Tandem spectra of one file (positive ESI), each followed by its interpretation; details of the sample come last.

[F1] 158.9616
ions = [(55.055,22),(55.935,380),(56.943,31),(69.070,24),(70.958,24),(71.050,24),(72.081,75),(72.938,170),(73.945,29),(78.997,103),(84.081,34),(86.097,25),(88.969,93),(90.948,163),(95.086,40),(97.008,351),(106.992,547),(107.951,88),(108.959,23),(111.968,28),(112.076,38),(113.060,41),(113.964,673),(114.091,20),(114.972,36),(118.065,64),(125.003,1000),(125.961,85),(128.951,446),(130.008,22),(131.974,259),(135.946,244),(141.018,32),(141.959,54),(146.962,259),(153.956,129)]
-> Reads as inorganic or metal-containing ion. (p = 0.80). Retention time: 92 s.

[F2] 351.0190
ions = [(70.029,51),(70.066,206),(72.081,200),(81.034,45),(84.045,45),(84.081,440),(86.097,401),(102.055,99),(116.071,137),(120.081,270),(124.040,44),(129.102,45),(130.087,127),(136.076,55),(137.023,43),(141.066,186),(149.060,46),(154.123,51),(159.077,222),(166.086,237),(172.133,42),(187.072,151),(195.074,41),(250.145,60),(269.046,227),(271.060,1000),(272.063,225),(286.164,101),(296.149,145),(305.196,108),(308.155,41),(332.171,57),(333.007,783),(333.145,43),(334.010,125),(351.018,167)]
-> Small ions: 141.066 C6H9N2O2+, 136.076 C8H10NO+, 130.087 C6H12NO2+, 120.081 C8H10N+, 116.071 C5H10NO2+, 102.055 C4H8NO2+, 86.097 C5H12N+, 84.081 C5H10N+, 72.081 C4H10N+, 70.066 C4H8N+, 70.029 C3H4NO+. Retention time: 92 s.

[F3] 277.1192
ions = [(56.050,65,"C3H6N+"),(70.066,400,"C4H8N+"),(72.081,212,"C4H10N+"),(84.045,198,"C4H6NO+"),(84.081,638,"C5H10N+"),(86.097,451,"C5H12N+"),(107.049,72,"C7H7O+"),(109.065,69,"C7H9O+"),(110.072,87),(111.044,91,"C6H7O2+"),(116.071,271,"C5H10NO2+"),(120.081,272,"C8H10N+"),(129.103,81,"C6H13N2O+"),(130.065,94,"C9H8N+"),(130.086,77,"C6H12NO2+"),(136.076,92,"C8H10NO+"),(141.066,98,"C6H9N2O2+"),(144.066,63,"C6H10NO3+"),(144.081,272,"C10H10N+"),(156.081,105,"C11H10N+"),(168.081,228,"C12H10N+"),(186.092,1000,"C12H12NO+"),(187.095,191),(188.071,276,"C11H10NO2+"),(204.102,73,"C12H14NO2+"),(217.059,62),(229.098,97,"C13H13N2O2+"),(230.082,86,"C13H12NO3+"),(231.078,79),(231.114,239,"C13H15N2O2+"),(235.169,257),(241.099,185),(247.109,111,"C13H15N2O3+"),(259.110,66),(260.103,503),(277.119,690,"C14H17N2O4+ precursor")]
-> Ion C14H17N2O4+, likely [M+H]+ of C14H16N2O4; structure open. (p = 0.77). Retention time: 93 s.

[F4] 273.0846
ions = [(70.066,132,"C4H8N+"),(72.081,62,"C4H10N+"),(81.034,17),(84.081,164,"C5H10N+"),(84.960,17),(86.097,107),(95.086,20),(98.096,25),(105.070,767,"C8H9+"),(106.073,30),(110.071,45),(114.092,19),(116.071,30),(120.081,98,"C8H10N+"),(128.071,25),(129.102,47),(130.086,31,"C6H12NO2+"),(156.078,20),(156.102,18),(158.045,17),(159.114,21),(194.190,65),(196.170,120),(213.139,57),(214.918,26),(215.054,21),(232.928,81),(238.142,16),(238.181,29),(250.939,26),(256.190,233),(273.085,1000,"C12H14N2NaO4+ precursor")]
-> Ion formula probably C12H14N2NaO4+. This ion alone may not settle the call. (p = 0.55). Retention time: 93 s.

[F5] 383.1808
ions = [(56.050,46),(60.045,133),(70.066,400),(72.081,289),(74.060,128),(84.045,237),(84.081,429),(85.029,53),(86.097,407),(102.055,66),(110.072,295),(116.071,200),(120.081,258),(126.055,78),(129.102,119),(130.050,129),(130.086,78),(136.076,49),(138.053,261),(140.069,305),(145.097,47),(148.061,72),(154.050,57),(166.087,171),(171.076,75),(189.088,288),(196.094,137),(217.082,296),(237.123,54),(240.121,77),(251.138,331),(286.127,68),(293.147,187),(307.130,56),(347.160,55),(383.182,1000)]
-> Neutral losses: 2 H2O to 347.160, C5H8O4 to 251.138, C6H10O4 to 237.123. Small ions: 171.076 C7H11N2O3+, 154.050 C7H8NO3+, 145.097 C6H13N2O2+, 136.076 C8H10NO+, 130.050 C5H8NO3+, 120.081 C8H10N+, 116.071 C5H10NO2+, 102.055 C4H8NO2+, 86.097 C5H12N+, 85.029 C4H5O2+, 84.081 C5H10N+, 84.045 C4H6NO+, 74.060 C3H8NO+, 72.081 C4H10N+, 70.066 C4H8N+, 60.045 C2H6NO+, 56.050 C3H6N+. Ranked ion formulas (unconfirmed): C18H27N2O7+ (score 0.27, explains 89%). Retention time: 94 s.

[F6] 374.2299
ions = [(70.066,36),(72.081,42,"C4H10N+"),(84.081,63,"C5H10N+"),(86.097,1000,"C5H12N+"),(87.100,46),(116.071,22),(129.102,64,"C6H13N2O+"),(134.097,28),(148.061,110,"C5H10NO4+"),(199.181,387,"C11H23N2O+"),(200.184,55),(227.176,190,"C12H23N2O2+"),(228.179,26),(261.145,112,"C11H21N2O5+")]
-> [M+H]+ of C17H31N3O6; a weak lead is Ile-Ile-Glu, CCC(C)C(N)C(=O)NC(C(=O)NC(CCC(=O)O)C(=O)O)C(C)CC or something close to it. (p = 0.51). Retention time: 94 s.
Ranked candidates for C17H31N3O6 [M+H]+: Ile-Ile-Glu, CCC(C)C(N)C(=O)NC(C(=O)NC(CCC(=O)O)C(=O)O)C(C)CC 0.17 | Leu-Leu-Glu, CC(C)CC(N)C(=O)NC(CC(C)C)C(=O)NC(CCC(=O)O)C(=O)O 0.10 | Ile-Leu-Glu, CCC(C)C(N)C(=O)NC(CC(C)C)C(=O)NC(CCC(=O)O)C(=O)O 0.07 | Leu-Ile-Glu, CCC(C)C(NC(=O)C(N)CC(C)C)C(=O)NC(CCC(=O)O)C(=O)O 0.05 | other 0.61

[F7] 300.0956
ions = [(56.050,9,"C3H6N+"),(69.070,13,"C5H9+"),(70.066,149,"C4H8N+"),(72.081,52,"C4H10N+"),(84.044,40,"C4H6NO+"),(84.081,137,"C5H10N+"),(85.065,9,"C5H9O+"),(86.097,129,"C5H12N+"),(89.060,83,"C4H9O2+"),(98.097,9,"C6H12N+"),(102.055,11,"C4H8NO2+"),(107.049,9,"C7H7O+"),(110.072,45,"C5H8N3+"),(116.071,147,"C5H10NO2+"),(125.071,10,"C6H9N2O+"),(129.102,21),(130.050,24,"C5H8NO3+"),(130.086,27,"C6H12NO2+"),(133.032,11),(133.086,35),(141.102,25,"C7H13N2O+"),(142.087,11,"C7H12NO2+"),(156.077,10,"C6H10N3O2+"),(157.134,53),(158.118,14),(169.097,42,"C8H13N2O2+"),(170.154,30),(171.056,10,"C10H7N2O+"),(253.174,38),(254.151,24),(269.064,13),(278.030,8),(283.108,34),(283.174,37),(295.094,11),(300.095,1000,"C13H15N3NaO4+ precursor")]
-> Ion formula probably C13H15N3NaO4+. This ion alone may not settle the call. (p = 0.89). Retention time: 95 s.

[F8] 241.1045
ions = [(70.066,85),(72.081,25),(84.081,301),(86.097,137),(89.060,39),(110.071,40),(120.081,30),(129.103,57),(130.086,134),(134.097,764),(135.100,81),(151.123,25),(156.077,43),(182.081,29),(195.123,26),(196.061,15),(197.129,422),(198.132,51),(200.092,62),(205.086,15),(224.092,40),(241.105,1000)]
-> Small ions: 134.097 C9H12N+, 89.060 C4H9O2+, 86.097 C5H12N+, 84.081 C5H10N+, 70.066 C4H8N+. Retention time: 96 s.

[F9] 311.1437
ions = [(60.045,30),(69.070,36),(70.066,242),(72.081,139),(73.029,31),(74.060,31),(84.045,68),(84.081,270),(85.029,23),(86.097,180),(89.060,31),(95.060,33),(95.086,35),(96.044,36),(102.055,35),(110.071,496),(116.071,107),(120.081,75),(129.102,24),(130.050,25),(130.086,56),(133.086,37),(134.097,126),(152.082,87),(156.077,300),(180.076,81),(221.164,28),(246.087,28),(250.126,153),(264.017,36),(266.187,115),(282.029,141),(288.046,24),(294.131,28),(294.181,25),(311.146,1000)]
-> The ion at 156.077 would be the monomer if this is a proton-bound dimer. Small ions: 152.082 C7H10N3O+, 134.097 C9H12N+, 120.081 C8H10N+, 116.071 C5H10NO2+, 102.055 C4H8NO2+, 95.086 C7H11+, 95.060 C5H7N2+, 89.060 C4H9O2+, 86.097 C5H12N+, 84.081 C5H10N+, 84.045 C4H6NO+, 74.060 C3H8NO+, 73.029 C3H5O2+, 72.081 C4H10N+, 70.066 C4H8N+, 69.070 C5H9+, 60.045 C2H6NO+. Retention time: 96 s.

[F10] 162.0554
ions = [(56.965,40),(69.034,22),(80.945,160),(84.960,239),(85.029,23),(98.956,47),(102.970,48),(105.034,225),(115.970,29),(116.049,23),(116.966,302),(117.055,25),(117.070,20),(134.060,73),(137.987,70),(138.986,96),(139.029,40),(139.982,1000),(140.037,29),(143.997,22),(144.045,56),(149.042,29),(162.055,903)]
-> Ion formula C9H8NO2+; adduct and structure open. May be an in-source fragment. Much of the strong signal is not assigned to this ion. Retention time: 96 s.

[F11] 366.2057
ions = [(60.045,47,"C2H6NO+"),(69.070,42,"C5H9+"),(70.066,332,"C4H8N+"),(72.081,691,"C4H10N+"),(74.060,38),(81.034,36),(84.045,183,"C4H6NO+"),(84.081,382,"C5H10N+"),(86.097,507,"C5H12N+"),(88.039,106,"C3H6NO2+"),(102.055,150,"C4H8NO2+"),(110.071,161,"C5H8N3+"),(116.071,119,"C5H10NO2+"),(120.081,1000,"C8H10N+"),(121.084,77),(126.055,36),(129.103,140,"C6H13N2O+"),(130.050,51,"C5H8NO3+"),(130.086,125,"C6H12NO2+"),(136.076,271,"C8H10NO+"),(138.055,48,"C7H8NO2+"),(147.092,91,"C9H11N2+"),(155.118,43,"C8H15N2O+"),(156.077,95,"C6H10N3O2+"),(157.061,55,"C6H9N2O3+"),(166.086,51,"C9H12NO2+"),(201.123,119,"C9H17N2O3+"),(219.149,363,"C13H19N2O+"),(220.153,45),(247.145,163,"C14H19N2O2+"),(249.123,107),(249.160,133,"C14H21N2O2+"),(267.135,44),(268.128,56),(281.149,421),(350.133,48)]
-> Ion formula probably C15H32N3O5S+. This ion alone may not settle the call. (p = 0.71). Retention time: 96 s.

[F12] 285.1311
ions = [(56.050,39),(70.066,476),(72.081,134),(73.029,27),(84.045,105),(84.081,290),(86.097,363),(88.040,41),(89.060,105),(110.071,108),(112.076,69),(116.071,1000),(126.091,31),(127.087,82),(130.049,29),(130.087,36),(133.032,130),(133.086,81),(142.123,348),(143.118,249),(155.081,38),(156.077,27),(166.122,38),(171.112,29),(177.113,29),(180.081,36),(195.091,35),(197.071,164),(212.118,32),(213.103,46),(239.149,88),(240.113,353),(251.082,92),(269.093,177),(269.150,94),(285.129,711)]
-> Small ions: 142.123 C8H16NO+, 116.071 C5H10NO2+, 112.076 C6H10NO+, 89.060 C4H9O2+, 86.097 C5H12N+, 84.081 C5H10N+, 84.045 C4H6NO+, 72.081 C4H10N+, 70.066 C4H8N+. Retention time: 97 s.

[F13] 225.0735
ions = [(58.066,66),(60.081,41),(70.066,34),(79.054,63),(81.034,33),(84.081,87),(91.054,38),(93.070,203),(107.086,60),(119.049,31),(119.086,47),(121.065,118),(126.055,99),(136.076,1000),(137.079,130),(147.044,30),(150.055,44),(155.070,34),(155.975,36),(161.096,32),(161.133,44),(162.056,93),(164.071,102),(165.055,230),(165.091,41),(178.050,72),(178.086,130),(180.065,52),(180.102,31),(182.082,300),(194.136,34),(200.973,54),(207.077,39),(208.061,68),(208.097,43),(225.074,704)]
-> Ion formula probably C9H14NaO5+. This ion alone may not settle the call. Retention time: 97 s.

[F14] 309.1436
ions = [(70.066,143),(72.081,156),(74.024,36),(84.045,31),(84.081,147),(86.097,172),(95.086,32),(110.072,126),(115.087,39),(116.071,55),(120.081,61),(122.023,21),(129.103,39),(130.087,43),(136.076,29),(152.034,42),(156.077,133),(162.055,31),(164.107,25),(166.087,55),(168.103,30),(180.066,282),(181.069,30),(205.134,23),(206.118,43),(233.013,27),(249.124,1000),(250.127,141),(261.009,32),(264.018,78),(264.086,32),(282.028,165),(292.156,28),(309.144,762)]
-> Neutral losses: C2H4O2 to 249.124. Small ions: 156.077 C6H10N3O2+, 120.081 C8H10N+, 116.071 C5H10NO2+, 86.097 C5H12N+, 84.081 C5H10N+, 72.081 C4H10N+, 70.066 C4H8N+. Retention time: 97 s.

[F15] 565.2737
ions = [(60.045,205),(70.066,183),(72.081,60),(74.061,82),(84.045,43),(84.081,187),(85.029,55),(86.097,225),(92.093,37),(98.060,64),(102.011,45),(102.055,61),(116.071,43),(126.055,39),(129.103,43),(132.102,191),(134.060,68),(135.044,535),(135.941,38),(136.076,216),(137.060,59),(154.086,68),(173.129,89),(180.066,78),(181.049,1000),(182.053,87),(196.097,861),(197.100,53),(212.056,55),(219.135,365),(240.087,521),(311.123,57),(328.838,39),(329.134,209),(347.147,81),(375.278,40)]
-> Small ions: 136.076 C8H10NO+, 102.055 C4H8NO2+, 98.060 C5H8NO+, 86.097 C5H12N+, 85.029 C4H5O2+, 84.081 C5H10N+, 74.061 C3H8NO+, 72.081 C4H10N+, 70.066 C4H8N+, 60.045 C2H6NO+. Retention time: 98 s.

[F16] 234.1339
ions = [(57.070,23),(72.045,50,"C3H6NO+"),(84.081,20),(85.065,50,"C5H9O+"),(86.097,46,"C5H12N+"),(87.044,34),(88.040,67,"C3H6NO2+"),(90.055,37),(95.049,30),(103.076,43,"C5H11O2+"),(104.071,1000,"C4H10NO2+"),(105.074,51),(116.035,44,"C4H6NO3+"),(124.076,48,"C7H10NO+"),(130.050,62,"C5H8NO3+"),(142.087,25),(146.118,31),(153.091,41,"C9H13O2+"),(179.107,22),(184.097,74,"C9H14NO3+"),(198.113,39),(202.108,98,"C9H16NO4+"),(216.124,129,"C10H18NO4+"),(234.134,117,"C10H20NO5+ precursor")]
-> [M+H]+ of C10H19NO5; best candidate, uncertain: Methyl pantothenate, COC(=O)CCNC(=O)C(O)C(C)(C)CO. (p = 0.64). Retention time: 98 s.
Ranked candidates for C10H19NO5 [M+H]+: Methyl pantothenate, COC(=O)CCNC(=O)C(O)C(C)(C)CO 0.64 | other 0.36

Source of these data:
Sample origin: Mus musculus
Mass spectrometer: Q Exactive
Material: feces
Strain: C57BL/6N
Method: C18 UHPLC, Q Exactive, positive mode
Dataset: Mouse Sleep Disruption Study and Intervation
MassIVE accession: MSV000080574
